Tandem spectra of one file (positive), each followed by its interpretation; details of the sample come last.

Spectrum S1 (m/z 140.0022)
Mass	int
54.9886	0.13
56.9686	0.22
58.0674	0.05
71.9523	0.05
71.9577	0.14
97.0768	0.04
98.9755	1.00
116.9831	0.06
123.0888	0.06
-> Likely inorganic or metal-containing ion. Observed at 3.5 min.

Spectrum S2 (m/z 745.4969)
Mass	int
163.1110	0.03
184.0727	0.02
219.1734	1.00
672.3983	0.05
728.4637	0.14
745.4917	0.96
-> Tentatively CC(C)(C)c1cc(Cn2c(=O)n(Cc3cc(C(C)(C)C)c(O)c(C(C)(C)C)c3)c(=O)n(Cc3cc(C(C)(C)C)c(O)c(C(C)(C)C)c3)c2=O)ccc1O (C44H61N3O6, [M+NH4]+). Likely class: Benzene and substituted derivatives. Observed at 4.2 min.
Candidates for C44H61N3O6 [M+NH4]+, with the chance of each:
- CC(C)(C)c1cc(Cn2c(=O)n(Cc3cc(C(C)(C)C)c(O)c(C(C)(C)C)c3)c(=O)n(Cc3cc(C(C)(C)C)c(O)c(C(C)(C)C)c3)c2=O)ccc1O: 67%
- none of these: 33%

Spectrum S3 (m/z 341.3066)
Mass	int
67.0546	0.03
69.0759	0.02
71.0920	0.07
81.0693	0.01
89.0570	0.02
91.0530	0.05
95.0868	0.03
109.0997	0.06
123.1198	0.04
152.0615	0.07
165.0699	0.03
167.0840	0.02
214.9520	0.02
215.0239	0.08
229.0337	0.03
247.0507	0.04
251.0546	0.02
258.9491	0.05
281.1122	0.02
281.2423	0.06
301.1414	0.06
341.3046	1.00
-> Fragments: 81.0693 C6H9+, 67.0546 C5H7+. Best ion formula, uncertain: C21H41O3+. Observed at 3.7 min.

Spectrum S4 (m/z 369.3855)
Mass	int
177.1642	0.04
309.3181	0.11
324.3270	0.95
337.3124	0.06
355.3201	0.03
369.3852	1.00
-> Neutral losses: C2H7N to 324.3270. Candidate ion formulas, none certain: C23H49N2O+ (45% of fragment height). Observed at 4.3 min.

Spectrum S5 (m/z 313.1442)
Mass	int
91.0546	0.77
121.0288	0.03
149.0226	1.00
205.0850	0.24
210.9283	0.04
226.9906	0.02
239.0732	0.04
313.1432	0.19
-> Peaks explained: 205.0850 C12H13O3+, 149.0226 C8H5O3+, 91.0546 C7H7+. Tentatively Benzyl butyl phthalate, CCCCOC(=O)c1ccccc1C(=O)OCc1ccccc1 or a related isomer (C19H20O4, [M+H]+). Likely class: Benzene and substituted derivatives. Observed at 3.8 min.
Candidates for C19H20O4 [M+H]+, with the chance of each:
- Benzyl butyl phthalate, CCCCOC(=O)c1ccccc1C(=O)OCc1ccccc1: 51%
- none of these: 49%

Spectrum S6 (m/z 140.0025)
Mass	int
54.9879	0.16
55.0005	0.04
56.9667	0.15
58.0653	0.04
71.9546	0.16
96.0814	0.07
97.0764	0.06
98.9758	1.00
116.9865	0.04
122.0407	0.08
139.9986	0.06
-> Likely inorganic or metal-containing ion. Observed at 4.4 min.

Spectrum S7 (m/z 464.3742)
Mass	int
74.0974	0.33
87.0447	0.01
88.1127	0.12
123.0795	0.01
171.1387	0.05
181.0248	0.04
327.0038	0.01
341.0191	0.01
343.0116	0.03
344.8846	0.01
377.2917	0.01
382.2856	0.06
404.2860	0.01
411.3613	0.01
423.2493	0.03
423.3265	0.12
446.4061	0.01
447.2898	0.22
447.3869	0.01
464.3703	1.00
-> Best ion formula, uncertain: C28H50NO4+. A better scan would help confirm this. Observed at 3.7 min.

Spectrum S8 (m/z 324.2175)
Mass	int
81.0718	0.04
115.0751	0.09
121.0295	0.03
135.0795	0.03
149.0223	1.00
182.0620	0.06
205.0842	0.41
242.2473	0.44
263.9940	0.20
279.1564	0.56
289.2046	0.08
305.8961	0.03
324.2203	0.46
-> Best ion formula, uncertain: C18H30NO4+. A better scan would help confirm this. Observed at 3.7 min.

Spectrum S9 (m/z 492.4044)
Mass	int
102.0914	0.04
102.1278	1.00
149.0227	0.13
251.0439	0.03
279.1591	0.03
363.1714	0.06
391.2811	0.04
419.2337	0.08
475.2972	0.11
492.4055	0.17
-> Small ions: 102.1278 C6H16N+. Candidate ion formulas, none certain: C30H54NO4+ (52% of fragment height). Observed at 4.1 min.

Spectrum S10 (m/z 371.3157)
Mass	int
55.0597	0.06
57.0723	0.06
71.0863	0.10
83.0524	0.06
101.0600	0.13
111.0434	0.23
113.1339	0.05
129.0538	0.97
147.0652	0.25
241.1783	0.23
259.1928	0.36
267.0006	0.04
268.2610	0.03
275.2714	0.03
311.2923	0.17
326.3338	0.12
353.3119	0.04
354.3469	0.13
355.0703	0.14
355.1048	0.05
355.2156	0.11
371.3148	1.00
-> Neutral losses: C2H4O2 to 311.2923. Tentatively Di(2-ethylhexyl) adipate, CCCCC(CC)COC(=O)CCCCC(=O)OCC(CC)CCCC (C22H42O4, [M+H]+). Likely class: Fatty Acyls. A better scan would help confirm this. Observed at 4.0 min.
Candidates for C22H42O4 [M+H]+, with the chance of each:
- Di(2-ethylhexyl) adipate, CCCCC(CC)COC(=O)CCCCC(=O)OCC(CC)CCCC: 62%
- Dioctyl adipate, CCCCCCCCOC(=O)CCCCC(=O)OCCCCCCCC: 8%
- none of these: 30%

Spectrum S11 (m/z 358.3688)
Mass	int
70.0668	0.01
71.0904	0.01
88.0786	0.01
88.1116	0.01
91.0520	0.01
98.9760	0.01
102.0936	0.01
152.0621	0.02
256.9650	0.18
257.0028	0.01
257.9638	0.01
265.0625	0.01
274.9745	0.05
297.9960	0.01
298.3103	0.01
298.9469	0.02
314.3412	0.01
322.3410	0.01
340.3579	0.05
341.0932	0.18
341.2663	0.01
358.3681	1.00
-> Neutral losses: H2O to 340.3579. Main product ions: 340.3579 C22H46NO+, 314.3412 C20H44NO+, 298.3103 C19H40NO+. Best ion formula, uncertain: C22H48NO2+. Observed at 4.3 min.

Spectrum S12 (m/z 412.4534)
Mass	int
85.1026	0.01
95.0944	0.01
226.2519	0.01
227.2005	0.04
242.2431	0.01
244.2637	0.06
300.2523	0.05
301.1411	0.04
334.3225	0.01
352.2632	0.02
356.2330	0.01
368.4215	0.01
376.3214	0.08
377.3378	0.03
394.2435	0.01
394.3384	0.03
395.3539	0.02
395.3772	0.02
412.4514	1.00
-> Peaks explained: 244.2637 C15H34NO+, 226.2519 C15H32N+. C27H58NO+; most likely C27H58NO as [M]+. No structure assigned. Observed at 3.5 min.

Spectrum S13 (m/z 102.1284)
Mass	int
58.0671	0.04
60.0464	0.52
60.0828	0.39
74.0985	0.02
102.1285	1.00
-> Best ion formula, uncertain: C6H16N+. Observed at 3.7 min.

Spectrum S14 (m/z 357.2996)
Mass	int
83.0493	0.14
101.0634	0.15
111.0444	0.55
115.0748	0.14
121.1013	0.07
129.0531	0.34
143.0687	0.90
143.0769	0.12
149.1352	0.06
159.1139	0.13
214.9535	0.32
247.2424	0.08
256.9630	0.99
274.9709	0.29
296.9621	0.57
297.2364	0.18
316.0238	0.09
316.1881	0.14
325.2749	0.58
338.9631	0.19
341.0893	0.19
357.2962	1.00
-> Small ions: 121.1013 C9H13+, 111.0444 C6H7O2+. Observed at 4.2 min.

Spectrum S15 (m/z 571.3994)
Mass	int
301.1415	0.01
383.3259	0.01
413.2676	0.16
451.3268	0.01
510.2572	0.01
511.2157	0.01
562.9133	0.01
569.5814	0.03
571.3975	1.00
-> Fragments: 413.2676 C24H38NaO4+, 383.3259 C25H44NaO+. Best ion formula, uncertain: C33H56NaO6+. Observed at 4.2 min.
Candidates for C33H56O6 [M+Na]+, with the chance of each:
- CCCCCCCCC(=O)OC1CCC2(C)C(C1)CC(O)C1C2CC(O)C2(C)C(C(C)CCC(=O)O)CCC12: 41%
- none of these: 59%

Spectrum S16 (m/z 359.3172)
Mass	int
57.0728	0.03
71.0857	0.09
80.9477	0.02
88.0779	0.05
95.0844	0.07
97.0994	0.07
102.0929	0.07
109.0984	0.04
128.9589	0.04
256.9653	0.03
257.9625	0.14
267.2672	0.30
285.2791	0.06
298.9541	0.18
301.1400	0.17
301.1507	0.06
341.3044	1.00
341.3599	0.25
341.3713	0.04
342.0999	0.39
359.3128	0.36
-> Neutral losses: H2O to 341.3044. Probably MG 18:0, C21H42O4, as [M+H]+. A better scan would help confirm this. Observed at 3.7 min.

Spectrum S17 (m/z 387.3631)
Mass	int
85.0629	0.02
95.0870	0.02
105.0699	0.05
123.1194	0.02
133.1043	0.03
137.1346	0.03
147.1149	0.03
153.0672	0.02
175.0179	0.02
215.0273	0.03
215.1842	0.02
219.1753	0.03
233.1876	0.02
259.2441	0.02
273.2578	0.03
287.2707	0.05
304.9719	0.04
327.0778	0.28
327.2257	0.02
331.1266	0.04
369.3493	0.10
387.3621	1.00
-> Neutral losses: H2O to 369.3493. Best ion formula, uncertain: C27H47O+. Observed at 4.3 min.

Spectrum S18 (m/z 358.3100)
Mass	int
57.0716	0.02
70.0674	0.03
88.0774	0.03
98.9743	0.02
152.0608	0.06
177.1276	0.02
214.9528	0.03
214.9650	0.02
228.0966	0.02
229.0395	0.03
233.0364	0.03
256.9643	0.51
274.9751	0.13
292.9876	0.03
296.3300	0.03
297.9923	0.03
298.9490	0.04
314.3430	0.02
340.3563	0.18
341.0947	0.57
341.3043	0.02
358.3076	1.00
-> Composition C22H41NNaO+; not identified further. Another ion of the same compound would help confirm this. Observed at 3.9 min.

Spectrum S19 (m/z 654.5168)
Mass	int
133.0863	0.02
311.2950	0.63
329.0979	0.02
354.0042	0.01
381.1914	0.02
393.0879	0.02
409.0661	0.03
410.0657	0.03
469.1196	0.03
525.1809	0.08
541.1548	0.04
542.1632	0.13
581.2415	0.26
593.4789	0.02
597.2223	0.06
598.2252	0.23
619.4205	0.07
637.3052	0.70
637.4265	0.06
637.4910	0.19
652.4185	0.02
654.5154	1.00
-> Neutral losses: NH3 to 637.4910. Composition C34H72NO10+; not identified further. A better scan would help confirm this. Observed at 3.7 min.

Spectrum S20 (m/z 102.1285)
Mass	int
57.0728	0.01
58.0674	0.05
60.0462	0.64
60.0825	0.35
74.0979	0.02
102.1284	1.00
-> Best ion formula, uncertain: C6H16N+. Observed at 4.0 min.

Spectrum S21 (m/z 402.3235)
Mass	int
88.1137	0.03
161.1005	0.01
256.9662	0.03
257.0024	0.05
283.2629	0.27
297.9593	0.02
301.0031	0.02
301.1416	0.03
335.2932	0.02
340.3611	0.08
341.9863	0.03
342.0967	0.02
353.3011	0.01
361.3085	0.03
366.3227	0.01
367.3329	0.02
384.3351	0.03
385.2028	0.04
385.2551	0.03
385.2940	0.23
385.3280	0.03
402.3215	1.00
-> Neutral losses: NH3 to 385.2940. Candidate ion formulas, none certain: C22H44NO5+ (29% of fragment height). Observed at 4.0 min.

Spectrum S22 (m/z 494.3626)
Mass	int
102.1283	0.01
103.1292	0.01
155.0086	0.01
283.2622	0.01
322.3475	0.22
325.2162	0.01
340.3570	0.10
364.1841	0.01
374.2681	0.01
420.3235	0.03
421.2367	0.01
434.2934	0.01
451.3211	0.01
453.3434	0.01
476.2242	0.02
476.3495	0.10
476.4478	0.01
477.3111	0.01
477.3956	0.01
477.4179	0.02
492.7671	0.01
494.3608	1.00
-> Neutral losses: H2O to 476.3495. Fragment formulas: 340.3570 C22H46NO+, 322.3475 C22H44N+. Probably LPE O-20:1, C25H52NO6P, as [M+H]+. Observed at 3.9 min.

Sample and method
Run type: pooled QC
Method: QTOF positive mode
Study: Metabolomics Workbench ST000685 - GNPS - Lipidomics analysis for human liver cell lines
Tags: Metabolomics Workbench, ST000685, MS analysis
